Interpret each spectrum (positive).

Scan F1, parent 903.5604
strong (>30%): 575.262 661.305 [C41H43NO7+•]
medium (5-30%): 515.233 [C34H31N2O3+] 533.247 547.271 548.265 [C32H38NO7+] 576.271 [C32H38N3O7+] 577.270 [C36H37N2O5+] 593.282 625.261 662.307 [C41H44NO7+] 885.570 886.556
weak (<5%): 487.248 539.281 826.547 854.526 887.561
What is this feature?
Tentative composition C55H75N4O7+. This scan alone may not settle the call. (p = 0.73). Retention time: 11.0 min.

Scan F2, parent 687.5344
strong (>30%): 459.322 [C30H44NaO2+] 460.329 [C30H45NaO2+•] 687.532 [precursor]
medium (5-30%): 168.026 282.276 341.283 354.285 357.063 411.326 [C28H43O2+] 417.314 461.325 559.478 685.445 685.658
weak (<5%): 240.092 519.351 685.482
Identity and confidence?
Tentative composition C44H72NaO4+. This ion alone may not settle the call. (p = 0.69). Retention time: 11.0 min.

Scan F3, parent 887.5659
strong (>30%): 515.246 [C33H31N4O2+] 575.265 [C35H35N4O4+] 576.272 [C37H38NO5+] 885.547 887.565 [precursor]
medium (5-30%): 459.214 473.228 [C37H29+] 474.232 487.249 516.243 517.243 [C29H33N4O5+] 533.252 [C33H33N4O3+] 547.272 [C34H35N4O3+] 548.272 [C31H38N3O6+] 577.278 [C35H37N4O4+] 593.274 [C35H37N4O5+] 611.247 869.563
What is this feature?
Tentative composition C55H75N4O6+. Likely class: Tetrapyrroles and derivatives. This scan alone may not settle the call. (p = 0.79). Retention time: 11.1 min.

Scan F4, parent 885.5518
strong (>30%): 885.552 [precursor]
weak (<5%): 190.902 459.230 515.244 519.270 [C39H35O+] 533.256 [C33H33N4O3+] 547.263 575.264 [C35H35N4O4+] 576.257 577.265 593.270 594.287 609.279 611.252 825.522 [C54H69N2O5+] 826.529 [C54H70N2O5+•] 827.545 [C53H71N4O4+] 828.558 [C53H72N4O4+•]
Which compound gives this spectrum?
Tentative composition C55H73N4O6+. Likely class: Tetrapyrroles and derivatives. (p = 0.81). Retention time: 11.1 min.
Chance of each structure for C55H72N4O6 [M+H]+: CC=C1c2cc3[nH]c4c(c3C)C(=O)C(C(=O)OC)=c4c3nc(cc4[nH]c(cc(n2)C1C)c(=C(C)O)c4C)C(C)C3CCC(=O)OCC=C(C)CCCC(C)CCCC(C)CCC=C(C)C: 0.30; CC=C1c2cc3[nH]c4c(c5nc(cc6[nH]c(cc(n2)C1C)c(C(C)=O)c6C)C(C)C5CCC(=O)OCC=C(C)CCCC(C)CCCC(C)CCC=C(C)C)C(C(=O)OC)=C(O)c4c3C: 0.21; CCC1c2cc3[nH]c4c(c3C)C(=O)C(C(=O)OC)=c4c3nc(cc4[nH]c(cc(n2)C1C)c(=C(C)O)c4C)C(C)C3CCC(=O)OCC=C(C)CCCC(C)CCC=C(C)CCC=C(C)C: 0.07; something else: 0.42

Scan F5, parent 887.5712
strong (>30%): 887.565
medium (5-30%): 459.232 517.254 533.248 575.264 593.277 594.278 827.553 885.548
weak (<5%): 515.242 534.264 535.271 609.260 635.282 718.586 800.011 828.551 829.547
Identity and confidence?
Tentative composition C55H75N4O6+. This scan alone may not settle the call. Retention time: 11.2 min.

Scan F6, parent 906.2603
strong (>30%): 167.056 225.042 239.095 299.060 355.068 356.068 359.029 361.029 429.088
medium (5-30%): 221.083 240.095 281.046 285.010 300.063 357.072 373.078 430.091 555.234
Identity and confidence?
Likely siloxane background ion. (p = 0.95). Retention time: 11.3 min.

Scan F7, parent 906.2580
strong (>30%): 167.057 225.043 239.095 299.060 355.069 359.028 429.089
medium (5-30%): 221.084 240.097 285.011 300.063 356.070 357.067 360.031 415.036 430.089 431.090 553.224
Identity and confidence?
Likely siloxane background ion. (p = 0.95). Retention time: 11.3 min.

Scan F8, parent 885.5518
strong (>30%): 547.233 [C33H31N4O4+] 607.255 [C35H35N4O6+] 885.550 [precursor]
medium (5-30%): 548.235 549.247 [C33H33N4O4+] 575.259 606.248 [C35H34N4O6+•] 608.260 609.268 [C35H37N4O6+] 610.268 857.550
weak (<5%): 115.968 291.265 579.239 593.291 [C38H41O6+] 825.513 826.519 859.566
What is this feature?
Ion C55H73N4O6+, likely [M+H]+ of C55H72N4O6; structure open. Likely class: Tetrapyrroles and derivatives. (p = 0.87). Retention time: 11.4 min.
Chance of each structure for C55H72N4O6 [M+H]+: C=CC1=C(C)C2=NC1=CC1=NC(=C(CC)C1=CO)C=c1[nH]c3c(c1C)C(=O)C(C(=O)OC)C=3C1=NC(=C2)C(C)C1CCC(=O)OCC=C(C)CCCC(C)CCCC(C)CCCC(C)C: 0.30; C=CC1=C(C)C2=NC1=CC1=NC(=CC3=NC4=C(C5=NC(=C2)C(C)C5CCC(=O)OCC=C(C)CCCC(C)CCCC(C)CCCC(C)C)C(O)(C(=O)OC)C(=O)C4=C3C)C(CC)=C1C: 0.07; C=CC1=C2C=C3N=C(C=c4[nH]c5c(c4C)C(=O)C(C(=O)OC)C=5C4=NC(=CC(=N2)C1=CO)C(C)C4CCC(=O)OCC=C(C)CCCC(C)CCCC(C)CCCC(C)C)C(CC)=C3C: 0.04; something else: 0.59

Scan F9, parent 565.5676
strong (>30%): 282.279 [C18H36NO+] 299.305 [C18H39N2O+] 310.310 [C20H40NO+]
medium (5-30%): 281.294 [C18H37N2+] 283.285 309.323 311.313 327.338 [C20H43N2O+]
weak (<5%): 189.007 207.216 211.109 266.149 284.280 300.301 312.320 328.336 563.316 563.374
What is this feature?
[M+H]+ of C36H72N2O2; probably N-[2-(hexadecanoylamino)ethyl]octadecanamide, CCCCCCCCCCCCCCCCCC(=O)NCCNC(=O)CCCCCCCCCCCCCCC or a near isomer. Likely class: Fatty Acyls. (p = 0.73). Retention time: 11.4 min.
Chance of each structure for C36H72N2O2 [M+H]+: N-[2-(hexadecanoylamino)ethyl]octadecanamide, CCCCCCCCCCCCCCCCCC(=O)NCCNC(=O)CCCCCCCCCCCCCCC: 0.73; something else: 0.27

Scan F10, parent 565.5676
strong (>30%): 282.280 [C18H36NO+] 310.311 [C20H40NO+]
medium (5-30%): 281.297 283.283 299.306 [C18H39N2O+] 300.310 309.327 [C20H41N2+] 311.315 327.338 [C20H43N2O+] 328.345
weak (<5%): 284.279 312.317
Identity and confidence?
[M+H]+ of C36H72N2O2; probably N-[2-(hexadecanoylamino)ethyl]octadecanamide, CCCCCCCCCCCCCCCCCC(=O)NCCNC(=O)CCCCCCCCCCCCCCC or a near isomer. Likely class: Fatty Acyls. (p = 0.73). Retention time: 11.4 min.
Chance of each structure for C36H72N2O2 [M+H]+: N-[2-(hexadecanoylamino)ethyl]octadecanamide, CCCCCCCCCCCCCCCCCC(=O)NCCNC(=O)CCCCCCCCCCCCCCC: 0.73; something else: 0.27

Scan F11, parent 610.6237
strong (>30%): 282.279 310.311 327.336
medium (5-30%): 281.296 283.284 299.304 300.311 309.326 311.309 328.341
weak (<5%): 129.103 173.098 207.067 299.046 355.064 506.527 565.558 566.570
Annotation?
Formula candidates: C38H80N3O2+ (score 0.53, explains 65%). If right, neutral C38H79N3O2, [M+H]+. Assuming C38H80N3O2+: fragment formulas: 327.336 C20H43N2O+, 310.311 C20H40NO+, 309.326 C20H41N2+, 299.304 C18H39N2O+, 282.279 C18H36NO+, 281.296 C18H37N2+. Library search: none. Retention time: 11.5 min.

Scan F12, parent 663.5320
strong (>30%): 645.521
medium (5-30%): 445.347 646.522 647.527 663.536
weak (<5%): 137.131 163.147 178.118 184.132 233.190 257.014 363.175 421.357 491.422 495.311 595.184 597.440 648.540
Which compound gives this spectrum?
Likely inorganic or metal-containing ion. (p = 0.80). Retention time: 11.7 min.

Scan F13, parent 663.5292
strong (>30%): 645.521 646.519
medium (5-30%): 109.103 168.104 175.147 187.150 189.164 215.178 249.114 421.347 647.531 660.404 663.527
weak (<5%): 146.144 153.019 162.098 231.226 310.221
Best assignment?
Likely inorganic or metal-containing ion. (p = 0.80). Retention time: 11.7 min.

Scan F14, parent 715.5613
strong (>30%): 459.322 [C30H44NaO2+] 715.562
medium (5-30%): 433.323 460.328 461.328
weak (<5%): 179.043 193.158 309.208 355.096 366.195 420.146 459.382 477.270 477.336 [C32H45O3+] 501.349 647.503 648.503 713.559
Best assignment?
Tentative composition C46H76NaO4+. This ion alone may not settle the call. (p = 0.62). Retention time: 11.9 min.

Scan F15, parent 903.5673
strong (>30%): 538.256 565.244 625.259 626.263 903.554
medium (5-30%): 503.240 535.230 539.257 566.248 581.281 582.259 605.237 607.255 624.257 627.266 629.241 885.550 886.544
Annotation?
Tentative composition C55H75N4O7+. This scan alone may not settle the call. Retention time: 12.1 min.

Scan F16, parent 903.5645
strong (>30%): 538.257 565.248 [C35H35NO6+•] 625.267 [C35H37N4O7+] 626.272 903.566 [precursor]
medium (5-30%): 503.245 521.252 537.250 [C32H33N4O4+] 539.261 566.248 581.275 [C34H37N4O5+] 606.249 [C37H36NO7+] 607.257 [C35H35N4O6+] 608.260 [C35H36N4O6+•] 624.262 627.269 885.558 886.560 [C55H74N4O6+•]
What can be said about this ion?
Ion C55H75N4O7+, likely [M+H]+ of C55H74N4O7; structure open. Likely class: Tetrapyrroles and derivatives. This scan alone may not settle the call. (p = 0.73). Retention time: 12.1 min.
Chance of each structure for C55H74N4O7 [M+H]+: C=Cc1c(C)c2cc3nc(c4c5nc(cc6[nH]c(cc1[nH]2)c(C)c6CC)C(C)=C5C(=O)OC4(O)C(=O)OC)C(CCC(=O)OCC=C(C)CCCC(C)CCCC(C)CCCC(C)C)C3C: 0.38; something else: 0.62

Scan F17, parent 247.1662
strong (>30%): 124.088 [C6H10N3+]
medium (5-30%): 125.090 148.086 [C8H10N3+] 165.112
weak (<5%): 107.060 111.054 147.068 149.092 166.118 187.098 189.115 190.100 190.119 206.136
What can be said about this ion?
The ion is C12H19N6+. This scan alone may not settle the call. (p = 0.97). Retention time: 12.2 min.

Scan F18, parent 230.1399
strong (>30%): 124.087 [C6H10N3+] 148.086 [C8H10N3+] 230.139 [precursor]
medium (5-30%): 107.061 [C6H7N2+] 149.085 172.086 [C10H10N3+] 189.111
weak (<5%): 108.064 109.077 [C6H9N2+] 131.062 146.083 150.087 155.973 173.079 190.117 210.133 213.111 214.112
What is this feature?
The ion is C12H16N5+. Likely class: Diazines. This scan alone may not settle the call. (p = 0.98). Retention time: 12.3 min.

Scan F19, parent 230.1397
strong (>30%): 124.087 [C6H10N3+] 230.140 [precursor]
medium (5-30%): 107.060 [C6H7N2+] 125.094 148.085 149.083 [C7H9N4+] 189.112
weak (<5%): 106.067 117.937 119.052 119.973 120.967 129.968 130.028 159.964 172.083 174.102 [C10H12N3+] 228.107
Annotation?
The ion is C12H16N5+. Likely class: Diazines. This scan alone may not settle the call. (p = 0.98). Retention time: 12.3 min.

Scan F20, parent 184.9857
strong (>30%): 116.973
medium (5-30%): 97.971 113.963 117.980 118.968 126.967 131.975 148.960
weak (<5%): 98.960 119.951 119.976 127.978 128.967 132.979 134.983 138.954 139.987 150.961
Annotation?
Likely inorganic or metal-containing ion. (p = 0.80). Retention time: 12.4 min.

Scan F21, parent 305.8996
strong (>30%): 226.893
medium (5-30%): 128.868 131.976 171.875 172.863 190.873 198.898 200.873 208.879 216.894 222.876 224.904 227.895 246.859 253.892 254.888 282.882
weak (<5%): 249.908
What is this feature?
Likely inorganic or metal-containing ion. (p = 0.65). Retention time: 12.5 min.

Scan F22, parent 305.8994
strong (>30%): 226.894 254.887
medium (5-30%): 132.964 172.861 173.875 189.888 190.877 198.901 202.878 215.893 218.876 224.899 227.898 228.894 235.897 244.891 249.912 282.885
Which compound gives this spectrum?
Likely inorganic or metal-containing ion. (p = 0.65). Retention time: 12.5 min.

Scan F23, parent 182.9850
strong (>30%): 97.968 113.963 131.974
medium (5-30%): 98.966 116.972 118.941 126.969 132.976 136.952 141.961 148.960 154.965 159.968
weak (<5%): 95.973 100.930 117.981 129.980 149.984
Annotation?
Likely inorganic or metal-containing ion. (p = 0.80). Retention time: 12.5 min.

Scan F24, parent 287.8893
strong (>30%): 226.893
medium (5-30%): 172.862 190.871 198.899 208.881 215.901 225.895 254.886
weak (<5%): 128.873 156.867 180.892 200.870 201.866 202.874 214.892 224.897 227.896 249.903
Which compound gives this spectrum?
Likely inorganic or metal-containing ion. (p = 0.80). Retention time: 12.5 min.

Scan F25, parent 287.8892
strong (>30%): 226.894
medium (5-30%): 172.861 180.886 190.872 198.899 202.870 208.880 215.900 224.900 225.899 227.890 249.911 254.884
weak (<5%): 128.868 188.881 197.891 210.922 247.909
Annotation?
Likely inorganic or metal-containing ion. (p = 0.80). Retention time: 12.5 min.

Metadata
Species: Atta texana
Instrument: maXis
Extract: dichloromethane-methanol (2:1)
Setting: trash location TT
Material: ant trash material
Method: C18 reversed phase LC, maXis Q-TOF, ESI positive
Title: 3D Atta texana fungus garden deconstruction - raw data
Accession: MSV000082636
